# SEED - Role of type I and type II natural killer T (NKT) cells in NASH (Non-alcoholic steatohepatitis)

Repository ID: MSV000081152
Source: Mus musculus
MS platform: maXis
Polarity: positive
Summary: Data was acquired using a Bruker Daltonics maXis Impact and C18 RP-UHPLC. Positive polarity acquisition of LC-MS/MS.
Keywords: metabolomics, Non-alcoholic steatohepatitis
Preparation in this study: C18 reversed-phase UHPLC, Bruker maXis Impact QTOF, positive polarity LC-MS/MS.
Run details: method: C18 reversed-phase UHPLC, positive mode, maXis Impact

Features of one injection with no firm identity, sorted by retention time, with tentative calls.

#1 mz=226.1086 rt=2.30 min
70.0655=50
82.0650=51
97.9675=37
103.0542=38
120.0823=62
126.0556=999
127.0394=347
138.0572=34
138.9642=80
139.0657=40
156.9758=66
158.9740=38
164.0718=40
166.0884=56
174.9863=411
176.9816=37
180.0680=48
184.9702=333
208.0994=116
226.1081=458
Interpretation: Ion formula probably C11H16NO4+. The call may need more than this one scan. Estimated probability 0.77.
Peak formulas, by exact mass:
226.1081 = C11H16NO4+ precursor
208.0994 = C11H14NO3+ (loss of H2O)
164.0718 = C9H10NO2+ (loss of C2H6O2)
127.0394 = C6H7O3+ (loss of C5H9NO)
126.0556 = C6H8NO2+
120.0823 = C8H10N+
82.0650 = C5H8N+
70.0655 = C4H8N+
Structure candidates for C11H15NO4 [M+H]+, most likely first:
5-(3-hydroxy-2-methyl-4-oxo-1-pyridinyl)pentanoic acid, Cc1c(O)c(=O)ccn1CCCCC(=O)O (0.16)
something else (0.84)

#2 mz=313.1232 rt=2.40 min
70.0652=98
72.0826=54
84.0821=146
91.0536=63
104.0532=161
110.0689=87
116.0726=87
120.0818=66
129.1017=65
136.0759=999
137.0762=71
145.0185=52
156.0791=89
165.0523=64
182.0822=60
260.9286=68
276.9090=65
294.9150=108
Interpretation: [M+H]+ of C14H20N2O4S; a weak lead is Tyr-Met, CSCCC(NC(=O)C(N)Cc1ccc(O)cc1)C(=O)O or something close to it. Class: Carboxylic acids and derivatives. Estimated probability 0.61.
Peak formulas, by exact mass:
182.0822 = C9H12NO3+
137.0762 = C4H13N2OS+
136.0759 = C8H10NO+
129.1017 = C6H13N2O+
120.0818 = C8H10N+
104.0532 = C4H10NS+
91.0536 = C7H7+
84.0821 = C5H10N+
70.0652 = C4H8N+
Structure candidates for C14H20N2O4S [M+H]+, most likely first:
Tyr-Met, CSCCC(NC(=O)C(N)Cc1ccc(O)cc1)C(=O)O (0.61)
Methionyl-tyrosine, CSCCC(N)C(=O)NC(Cc1ccc(O)cc1)C(=O)O (0.05)
something else (0.34)

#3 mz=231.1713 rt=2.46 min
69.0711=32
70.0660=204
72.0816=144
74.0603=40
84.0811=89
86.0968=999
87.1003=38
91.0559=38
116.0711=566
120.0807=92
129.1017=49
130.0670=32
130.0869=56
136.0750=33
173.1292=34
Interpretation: [M+H]+ of C11H22N2O3; a weak lead is H-Ile-Val-OH, CCC(C)C(N)C(=O)NC(C(=O)O)C(C)C or something close to it. Class: Carboxylic acids and derivatives. Estimated probability 0.58.
Peak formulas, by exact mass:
130.0869 = C6H12NO2+
129.1017 = C6H13N2O+
120.0807 = C8H10N+
116.0711 = C5H10NO2+
86.0968 = C5H12N+
84.0811 = C5H10N+
74.0603 = C3H8NO+
72.0816 = C4H10N+
70.0660 = C4H8N+
Structure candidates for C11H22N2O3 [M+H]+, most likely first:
H-Ile-Val-OH, CCC(C)C(N)C(=O)NC(C(=O)O)C(C)C (0.11)
Leucylvaline, CC(C)CC(N)C(=O)NC(C(=O)O)C(C)C (0.09)
something else (0.80)

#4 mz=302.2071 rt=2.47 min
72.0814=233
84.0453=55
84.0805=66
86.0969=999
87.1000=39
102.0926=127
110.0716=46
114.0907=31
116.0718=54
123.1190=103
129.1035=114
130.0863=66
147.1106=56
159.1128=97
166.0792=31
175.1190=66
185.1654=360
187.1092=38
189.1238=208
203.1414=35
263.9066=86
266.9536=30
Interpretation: [M+H]+ of C14H27N3O4; a weak lead is Val-Ala-Ile, CCC(C)C(NC(=O)C(C)NC(=O)C(N)C(C)C)C(=O)O or something close to it. Class: Polypeptides. Estimated probability 0.50.
Peak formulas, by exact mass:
189.1238 = C8H17N2O3+
185.1654 = C10H21N2O+
159.1128 = C7H15N2O2+
130.0863 = C6H12NO2+
129.1035 = C6H13N2O+
116.0718 = C5H10NO2+
110.0716 = C5H8N3+
102.0926 = C5H12NO+
86.0969 = C5H12N+
84.0805 = C5H10N+
84.0453 = C4H6NO+
72.0814 = C4H10N+

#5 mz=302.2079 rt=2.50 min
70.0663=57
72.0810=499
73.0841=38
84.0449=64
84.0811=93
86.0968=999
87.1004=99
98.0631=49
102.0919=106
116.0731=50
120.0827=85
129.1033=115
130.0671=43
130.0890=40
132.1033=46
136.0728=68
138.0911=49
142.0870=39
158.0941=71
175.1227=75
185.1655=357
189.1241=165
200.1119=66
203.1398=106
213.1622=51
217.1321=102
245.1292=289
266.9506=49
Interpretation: [M+H]+ of C14H27N3O4; a weak lead is Val-Ala-Ile, CCC(C)C(NC(=O)C(C)NC(=O)C(N)C(C)C)C(=O)O or something close to it. Class: Polypeptides. Estimated probability 0.50.
Peak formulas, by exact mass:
213.1622 = C11H21N2O2+ (loss of C3H7NO2)
203.1398 = C9H19N2O3+ (loss of C5H9NO)
189.1241 = C8H17N2O3+
185.1655 = C10H21N2O+
175.1227 = C11H15N2+
158.0941 = C6H12N3O2+
138.0911 = C8H12NO+
136.0728 = C3H10N3O3+
132.1033 = C6H14NO2+
129.1033 = C6H13N2O+
102.0919 = C5H12NO+
86.0968 = C5H12N+
84.0811 = C5H10N+
84.0449 = C4H6NO+
72.0810 = C4H10N+
70.0663 = C4H8N+

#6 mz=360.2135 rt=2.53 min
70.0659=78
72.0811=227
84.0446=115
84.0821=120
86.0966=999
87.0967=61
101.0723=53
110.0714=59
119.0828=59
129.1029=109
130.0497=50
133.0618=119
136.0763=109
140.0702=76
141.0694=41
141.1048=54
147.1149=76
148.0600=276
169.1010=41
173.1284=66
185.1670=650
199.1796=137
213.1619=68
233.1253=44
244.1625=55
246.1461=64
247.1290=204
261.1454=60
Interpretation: [M+H]+ of C16H29N3O6; a weak lead is Leu-Val-Glu, CC(C)CC(N)C(=O)NC(C(=O)NC(CCC(=O)O)C(=O)O)C(C)C or something close to it. Class: Polypeptides. Estimated probability 0.51.
Peak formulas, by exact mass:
261.1454 = C11H21N2O5+ (loss of C5H9NO)
247.1290 = C10H19N2O5+
246.1461 = C10H20N3O4+
213.1619 = C11H21N2O2+
185.1670 = C10H21N2O+
173.1284 = C8H17N2O2+
169.1010 = C13H13+
148.0600 = C5H10NO4+
141.0694 = C11H9+
140.0702 = C7H10NO2+
136.0763 = C8H10NO+
133.0618 = C4H9N2O3+
130.0497 = C5H8NO3+
129.1029 = C6H13N2O+
119.0828 = C4H11N2O2+
110.0714 = C5H8N3+
101.0723 = C4H9N2O+
86.0966 = C5H12N+
84.0821 = C5H10N+
84.0446 = C4H6NO+
72.0811 = C4H10N+
70.0659 = C4H8N+
Structure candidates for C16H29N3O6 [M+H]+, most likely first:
Leu-Val-Glu, CC(C)CC(N)C(=O)NC(C(=O)NC(CCC(=O)O)C(=O)O)C(C)C (0.08)
Ile-Val-Glu, CCC(C)C(N)C(=O)NC(C(=O)NC(CCC(=O)O)C(=O)O)C(C)C (0.06)
something else (0.86)

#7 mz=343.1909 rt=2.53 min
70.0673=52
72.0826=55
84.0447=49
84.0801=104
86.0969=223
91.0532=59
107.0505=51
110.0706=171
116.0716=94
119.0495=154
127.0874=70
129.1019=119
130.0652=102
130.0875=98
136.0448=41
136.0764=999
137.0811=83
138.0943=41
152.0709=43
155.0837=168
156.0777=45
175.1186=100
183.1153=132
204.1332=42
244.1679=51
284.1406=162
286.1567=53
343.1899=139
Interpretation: Low-mass fragments fit 130.0875 C6H12NO2+, 116.0716 C5H10NO2+, 107.0505 C7H7O+, 86.0969 C5H12N+, 84.0801 C5H10N+. Commonly read as 86.0969 (leucine or isoleucine immonium), though other structures fit.

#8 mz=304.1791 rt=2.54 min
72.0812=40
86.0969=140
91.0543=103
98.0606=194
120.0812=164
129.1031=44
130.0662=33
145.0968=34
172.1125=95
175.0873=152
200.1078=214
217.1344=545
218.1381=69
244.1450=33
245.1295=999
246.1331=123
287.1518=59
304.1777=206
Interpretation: Likely N=C(N)NCCCC1NC(=O)C(Cc2ccccc2)NC1=O or a close isomer (C15H21N5O2, [M+H]+). Class: Carboxylic acids and derivatives. Estimated probability 0.74.
Peak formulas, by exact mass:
304.1777 = C15H22N5O2+ precursor
287.1518 = C15H19N4O2+ (loss of NH3)
245.1295 = C14H17N2O2+ (loss of CH5N3)
217.1344 = C13H17N2O+ (loss of C2H5N3O)
200.1078 = C13H14NO+
175.0873 = C10H11N2O+
172.1125 = C12H14N+
129.1031 = C6H13N2O+
120.0812 = C8H10N+
98.0606 = C5H8NO+
91.0543 = C7H7+
86.0969 = C5H12N+
Structure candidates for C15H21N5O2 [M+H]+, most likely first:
N=C(N)NCCCC1NC(=O)C(Cc2ccccc2)NC1=O (0.74)
something else (0.26)

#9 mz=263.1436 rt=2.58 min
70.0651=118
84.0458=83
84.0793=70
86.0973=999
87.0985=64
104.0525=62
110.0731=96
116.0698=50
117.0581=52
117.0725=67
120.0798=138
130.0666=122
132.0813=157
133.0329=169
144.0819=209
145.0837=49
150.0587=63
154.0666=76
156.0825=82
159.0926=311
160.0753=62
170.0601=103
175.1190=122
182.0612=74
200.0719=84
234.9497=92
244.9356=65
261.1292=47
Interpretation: [M+H]+ of C11H22N2O3S; a weak lead is H-Ile-Met-OH, CCC(C)C(N)C(=O)NC(CCSC)C(=O)O or something close to it. Class: Carboxylic acids and derivatives. Estimated probability 0.54.
Peak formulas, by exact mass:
159.0926 = C10H11N2+
150.0587 = C5H12NO2S+
144.0819 = C10H10N+
133.0329 = C5H9O2S+
132.0813 = C9H10N+
130.0666 = C9H8N+
104.0525 = C4H10NS+
86.0973 = C5H12N+
84.0458 = C4H6NO+
70.0651 = C4H8N+

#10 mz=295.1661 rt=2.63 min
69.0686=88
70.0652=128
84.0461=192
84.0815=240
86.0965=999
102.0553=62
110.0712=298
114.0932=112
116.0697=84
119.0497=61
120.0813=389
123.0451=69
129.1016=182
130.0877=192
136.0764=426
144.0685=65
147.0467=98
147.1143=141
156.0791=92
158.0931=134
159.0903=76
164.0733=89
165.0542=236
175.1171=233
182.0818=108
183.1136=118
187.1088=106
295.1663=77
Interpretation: Likely H-Tyr-Leu-OH, CC(C)CC(NC(=O)C(N)Cc1ccc(O)cc1)C(=O)O or a close isomer (C15H22N2O4, [M+H]+). A better scan would help confirm this. Estimated probability 0.80.
Peak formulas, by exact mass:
295.1663 = C15H23N2O4+ precursor
187.1088 = C8H15N2O3+
183.1136 = C9H15N2O2+
182.0818 = C9H12NO3+
165.0542 = C9H9O3+
147.1143 = C6H15N2O2+
136.0764 = C8H10NO+
130.0877 = C6H12NO2+
123.0451 = C7H7O2+
120.0813 = C8H10N+
119.0497 = C8H7O+
102.0553 = C4H8NO2+
86.0965 = C5H12N+
84.0815 = C5H10N+
70.0652 = C4H8N+

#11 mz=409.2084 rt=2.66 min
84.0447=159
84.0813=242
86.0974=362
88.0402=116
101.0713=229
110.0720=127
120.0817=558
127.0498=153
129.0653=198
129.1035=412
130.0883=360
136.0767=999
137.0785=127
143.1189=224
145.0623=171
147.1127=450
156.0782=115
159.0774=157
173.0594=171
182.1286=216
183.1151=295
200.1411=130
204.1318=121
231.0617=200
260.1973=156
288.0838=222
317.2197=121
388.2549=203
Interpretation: Low-mass fragments fit 147.1127 C6H15N2O2+, 129.1035 C6H13N2O+, 120.0817 C8H10N+, 101.0713 C4H9N2O+, 88.0402 C3H6NO2+, 86.0974 C5H12N+, 84.0813 C5H10N+, 84.0447 C4H6NO+. Commonly read as 120.0817 (phenylalanine immonium), 86.0974 (leucine or isoleucine immonium), 84.0813 (lysine or pipecolate immonium), though other structures fit.

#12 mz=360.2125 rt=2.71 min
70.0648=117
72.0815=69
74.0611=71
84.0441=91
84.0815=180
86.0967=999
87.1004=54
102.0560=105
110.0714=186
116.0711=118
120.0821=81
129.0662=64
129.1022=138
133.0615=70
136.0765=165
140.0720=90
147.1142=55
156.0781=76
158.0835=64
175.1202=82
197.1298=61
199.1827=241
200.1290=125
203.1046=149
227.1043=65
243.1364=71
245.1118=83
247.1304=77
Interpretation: Likely formula C16H29N3O6 ([M+H]+, ion C16H30N3O6+). A better scan would help confirm this. Estimated probability 0.85.
Peak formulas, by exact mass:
247.1304 = C10H19N2O5+
243.1364 = C11H19N2O4+
227.1043 = C10H15N2O4+
203.1046 = C8H15N2O4+
200.1290 = C10H18NO3+
199.1827 = C11H23N2O+
197.1298 = C10H17N2O2+
156.0781 = C6H10N3O2+
147.1142 = C6H15N2O2+
140.0720 = C7H10NO2+
136.0765 = C8H10NO+
133.0615 = C4H9N2O3+
129.1022 = C6H13N2O+
129.0662 = C5H9N2O2+
120.0821 = C8H10N+
116.0711 = C5H10NO2+
110.0714 = C5H8N3+
102.0560 = C4H8NO2+
86.0967 = C5H12N+
84.0815 = C5H10N+
84.0441 = C4H6NO+
74.0611 = C3H8NO+
72.0815 = C4H10N+
70.0648 = C4H8N+
Structure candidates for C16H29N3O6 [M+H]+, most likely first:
Leu-Val-Glu, CC(C)CC(N)C(=O)NC(C(=O)NC(CCC(=O)O)C(=O)O)C(C)C (0.07)
Ile-Val-Glu, CCC(C)C(N)C(=O)NC(C(=O)NC(CCC(=O)O)C(=O)O)C(C)C (0.05)
something else (0.88)

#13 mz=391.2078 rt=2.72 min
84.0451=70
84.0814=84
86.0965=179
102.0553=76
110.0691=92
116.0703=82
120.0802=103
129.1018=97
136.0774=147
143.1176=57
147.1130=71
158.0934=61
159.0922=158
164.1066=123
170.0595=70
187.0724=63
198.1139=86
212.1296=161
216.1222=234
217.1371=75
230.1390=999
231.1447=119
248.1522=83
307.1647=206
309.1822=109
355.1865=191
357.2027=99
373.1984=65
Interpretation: Likely formula C17H30N2O8 ([M+H]+, ion C17H31N2O8+). A better scan would help confirm this. Estimated probability 0.84.
Peak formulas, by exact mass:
373.1984 = C17H29N2O7+ (loss of H2O)
355.1865 = C17H27N2O6+ (loss of 2 H2O)
309.1822 = C16H25N2O4+ (loss of CH6O4)
248.1522 = C11H22NO5+
230.1390 = C11H20NO4+
212.1296 = C11H18NO3+
198.1139 = C10H16NO3+
187.0724 = C7H11N2O4+
164.1066 = C10H14NO+
159.0922 = C10H11N2+
147.1130 = C6H15N2O2+
143.1176 = C7H15N2O+
136.0774 = C8H10NO+
129.1018 = C6H13N2O+
120.0802 = C8H10N+
116.0703 = C5H10NO2+
102.0553 = C4H8NO2+
86.0965 = C5H12N+
84.0814 = C5H10N+
84.0451 = C4H6NO+
Structure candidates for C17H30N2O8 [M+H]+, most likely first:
CC(C)CC(NCC(=O)C(O)C(O)C(O)CO)C(=O)N1CCCC1C(=O)O (in silico) (0.14)
something else (0.86)

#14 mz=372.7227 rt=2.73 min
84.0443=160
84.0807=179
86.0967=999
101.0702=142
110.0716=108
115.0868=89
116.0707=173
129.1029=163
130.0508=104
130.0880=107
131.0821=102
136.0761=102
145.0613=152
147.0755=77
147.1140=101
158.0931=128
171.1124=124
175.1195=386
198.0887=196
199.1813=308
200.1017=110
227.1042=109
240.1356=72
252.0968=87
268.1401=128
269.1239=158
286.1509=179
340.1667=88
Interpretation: Low-mass fragments fit 130.0880 C6H12NO2+, 130.0508 C5H8NO3+, 116.0707 C5H10NO2+, 115.0868 C5H11N2O+, 101.0702 C4H9N2O+, 86.0967 C5H12N+, 84.0807 C5H10N+, 84.0443 C4H6NO+. Commonly read as 86.0967 (leucine or isoleucine immonium), 84.0807 (lysine or pipecolate immonium), 84.0443 (glutamate or glutamine fragment), though other structures fit.

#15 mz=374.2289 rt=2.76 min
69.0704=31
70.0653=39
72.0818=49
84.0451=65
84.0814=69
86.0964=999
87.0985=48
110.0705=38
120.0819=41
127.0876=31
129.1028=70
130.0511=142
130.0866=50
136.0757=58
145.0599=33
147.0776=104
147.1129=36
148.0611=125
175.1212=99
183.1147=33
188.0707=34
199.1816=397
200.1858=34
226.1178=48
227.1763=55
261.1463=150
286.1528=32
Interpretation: [M+H]+ of C17H31N3O6; a weak lead is Ile-Ile-Glu, CCC(C)C(N)C(=O)NC(C(=O)NC(CCC(=O)O)C(=O)O)C(C)CC or something close to it. Estimated probability 0.51.
Peak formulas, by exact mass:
261.1463 = C11H21N2O5+
227.1763 = C12H23N2O2+
199.1816 = C11H23N2O+
148.0611 = C5H10NO4+
147.0776 = C5H11N2O3+
136.0757 = C8H10NO+
130.0866 = C6H12NO2+
130.0511 = C5H8NO3+
129.1028 = C6H13N2O+
120.0819 = C8H10N+
86.0964 = C5H12N+
84.0814 = C5H10N+
84.0451 = C4H6NO+
72.0818 = C4H10N+
Structure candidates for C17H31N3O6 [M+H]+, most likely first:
Ile-Ile-Glu, CCC(C)C(N)C(=O)NC(C(=O)NC(CCC(=O)O)C(=O)O)C(C)CC (0.16)
Leu-Leu-Glu, CC(C)CC(N)C(=O)NC(CC(C)C)C(=O)NC(CCC(=O)O)C(=O)O (0.10)
Ile-Leu-Glu, CCC(C)C(N)C(=O)NC(CC(C)C)C(=O)NC(CCC(=O)O)C(=O)O (0.07)
Leu-Ile-Glu, CCC(C)C(NC(=O)C(N)CC(C)C)C(=O)NC(CCC(=O)O)C(=O)O (0.05)
something else (0.62)

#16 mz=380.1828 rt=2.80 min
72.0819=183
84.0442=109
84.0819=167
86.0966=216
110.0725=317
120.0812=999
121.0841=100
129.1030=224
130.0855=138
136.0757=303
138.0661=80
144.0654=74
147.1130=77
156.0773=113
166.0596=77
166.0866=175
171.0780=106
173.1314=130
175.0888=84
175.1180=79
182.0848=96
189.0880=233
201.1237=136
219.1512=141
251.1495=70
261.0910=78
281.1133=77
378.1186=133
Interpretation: Likely formula C18H25N3O6 ([M+H]+, ion C18H26N3O6+). Estimated probability 0.79.
Peak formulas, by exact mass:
281.1133 = C13H17N2O5+ (loss of C5H9NO)
219.1512 = C13H19N2O+
201.1237 = C9H17N2O3+
189.0880 = C7H13N2O4+
171.0780 = C7H11N2O3+
166.0866 = C9H12NO2+
156.0773 = C6H10N3O2+
147.1130 = C6H15N2O2+
144.0654 = C6H10NO3+
138.0661 = C6H8N3O+
136.0757 = C8H10NO+
129.1030 = C6H13N2O+
120.0812 = C8H10N+
110.0725 = C5H8N3+
86.0966 = C5H12N+
84.0819 = C5H10N+
84.0442 = C4H6NO+
72.0819 = C4H10N+
Structure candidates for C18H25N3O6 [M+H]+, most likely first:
Val-Phe-Asp, CC(C)C(N)C(=O)NC(Cc1ccccc1)C(=O)NC(CC(=O)O)C(=O)O (0.20)
something else (0.80)

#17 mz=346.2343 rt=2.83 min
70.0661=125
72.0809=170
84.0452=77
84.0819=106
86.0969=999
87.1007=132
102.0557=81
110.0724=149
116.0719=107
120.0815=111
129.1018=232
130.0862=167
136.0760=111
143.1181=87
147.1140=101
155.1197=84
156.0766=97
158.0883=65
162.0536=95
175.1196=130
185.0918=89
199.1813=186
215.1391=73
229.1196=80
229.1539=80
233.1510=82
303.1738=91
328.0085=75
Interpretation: Ion formula probably C16H32N3O5+. A better scan would help confirm this. Estimated probability 0.81.
Peak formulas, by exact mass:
233.1510 = C10H21N2O4+
229.1196 = C10H17N2O4+
215.1391 = C10H19N2O3+
199.1813 = C11H23N2O+
185.0918 = C8H13N2O3+
156.0766 = C6H10N3O2+
155.1197 = C8H15N2O+
147.1140 = C6H15N2O2+
143.1181 = C7H15N2O+
136.0760 = C8H10NO+
130.0862 = C6H12NO2+
129.1018 = C6H13N2O+
120.0815 = C8H10N+
116.0719 = C5H10NO2+
110.0724 = C5H8N3+
102.0557 = C4H8NO2+
86.0969 = C5H12N+
84.0819 = C5H10N+
84.0452 = C4H6NO+
72.0809 = C4H10N+
70.0661 = C4H8N+

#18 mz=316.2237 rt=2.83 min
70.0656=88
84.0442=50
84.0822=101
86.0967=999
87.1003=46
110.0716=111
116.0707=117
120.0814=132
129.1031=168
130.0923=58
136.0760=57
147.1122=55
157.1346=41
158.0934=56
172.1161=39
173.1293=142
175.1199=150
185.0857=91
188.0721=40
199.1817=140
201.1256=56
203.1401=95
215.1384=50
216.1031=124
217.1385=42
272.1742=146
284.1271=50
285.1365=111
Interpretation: Likely formula C15H29N3O4 ([M+H]+, ion C15H30N3O4+). A better scan would help confirm this. Estimated probability 0.74.
Peak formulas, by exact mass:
215.1384 = C10H19N2O3+
203.1401 = C9H19N2O3+
201.1256 = C9H17N2O3+
199.1817 = C11H23N2O+
173.1293 = C8H17N2O2+
158.0934 = C6H12N3O2+
157.1346 = C8H17N2O+
136.0760 = C8H10NO+
129.1031 = C6H13N2O+
120.0814 = C8H10N+
116.0707 = C5H10NO2+
110.0716 = C5H8N3+
86.0967 = C5H12N+
84.0822 = C5H10N+
84.0442 = C4H6NO+
70.0656 = C4H8N+

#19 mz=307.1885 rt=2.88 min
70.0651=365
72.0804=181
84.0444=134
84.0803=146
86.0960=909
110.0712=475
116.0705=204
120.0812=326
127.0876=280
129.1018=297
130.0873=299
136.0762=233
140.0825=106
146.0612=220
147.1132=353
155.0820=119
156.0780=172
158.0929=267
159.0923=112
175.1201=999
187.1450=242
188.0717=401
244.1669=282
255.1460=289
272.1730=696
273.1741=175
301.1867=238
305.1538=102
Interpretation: Low-mass fragments fit 159.0923 C10H11N2+, 147.1132 C6H15N2O2+, 120.0812 C8H10N+, 116.0705 C5H10NO2+, 86.0960 C5H12N+, 84.0803 C5H10N+, 84.0444 C4H6NO+, 72.0804 C4H10N+, 70.0651 C4H8N+. Commonly read as 120.0812 (phenylalanine immonium), 86.0960 (leucine or isoleucine immonium), 70.0651 (proline immonium), though other structures fit. Candidate ion formulas, none certain: C13H27N2O6+ (score 0.13, explains 80%).
